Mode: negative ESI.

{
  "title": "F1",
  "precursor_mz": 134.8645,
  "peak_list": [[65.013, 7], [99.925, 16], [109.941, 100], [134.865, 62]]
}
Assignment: Reads as inorganic or metal-containing ion. The spectrum may be mixed. Eluted at 904 s. Collision energy 30.

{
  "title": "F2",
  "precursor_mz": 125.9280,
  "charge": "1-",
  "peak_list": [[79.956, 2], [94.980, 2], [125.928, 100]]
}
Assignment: Reads as inorganic or metal-containing ion. This scan alone may not settle the call. Eluted at 903 s. Collision energy 30.

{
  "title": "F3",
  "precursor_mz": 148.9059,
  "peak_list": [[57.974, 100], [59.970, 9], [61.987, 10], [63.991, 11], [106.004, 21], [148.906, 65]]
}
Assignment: Reads as inorganic or metal-containing ion. Eluted at 904 s. Collision energy 30.

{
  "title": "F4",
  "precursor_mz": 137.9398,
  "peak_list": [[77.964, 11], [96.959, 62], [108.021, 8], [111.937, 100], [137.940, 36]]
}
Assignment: Reads as inorganic or metal-containing ion. Eluted at 902 s. Collision energy 30.

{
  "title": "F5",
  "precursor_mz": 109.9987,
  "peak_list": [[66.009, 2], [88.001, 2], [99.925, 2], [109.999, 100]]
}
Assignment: Reads as inorganic or metal-containing ion. This scan alone may not settle the call. Eluted at 902 s. Collision energy 30.

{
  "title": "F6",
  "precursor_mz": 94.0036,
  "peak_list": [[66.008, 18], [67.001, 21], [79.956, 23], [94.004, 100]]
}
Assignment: Reads as inorganic or metal-containing ion. This scan alone may not settle the call. Eluted at 902 s. Collision energy 30.

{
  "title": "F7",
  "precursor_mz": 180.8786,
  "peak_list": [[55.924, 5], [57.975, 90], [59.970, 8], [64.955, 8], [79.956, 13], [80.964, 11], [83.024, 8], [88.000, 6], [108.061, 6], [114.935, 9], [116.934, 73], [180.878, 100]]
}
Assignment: Reads as inorganic or metal-containing ion. Eluted at 904 s. Collision energy 30.

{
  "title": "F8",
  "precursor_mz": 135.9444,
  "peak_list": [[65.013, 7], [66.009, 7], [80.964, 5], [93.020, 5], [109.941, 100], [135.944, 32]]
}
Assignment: Reads as inorganic or metal-containing ion. Eluted at 903 s. Collision energy 30.

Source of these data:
Organism or sample type: Homo sapiens
Acquired on: Thermo Q Exactive Orbitrap
Strain: 5637 bladder cancer cell line
Material: cultured cells
Time: 24 h
Method: negative mode, reversed phase
Sample: sample source: 5637 cells; chromatography: Reversed phase; Acquity UPLC HSS T3 (150 x 2.1mm,1.8um)
Project: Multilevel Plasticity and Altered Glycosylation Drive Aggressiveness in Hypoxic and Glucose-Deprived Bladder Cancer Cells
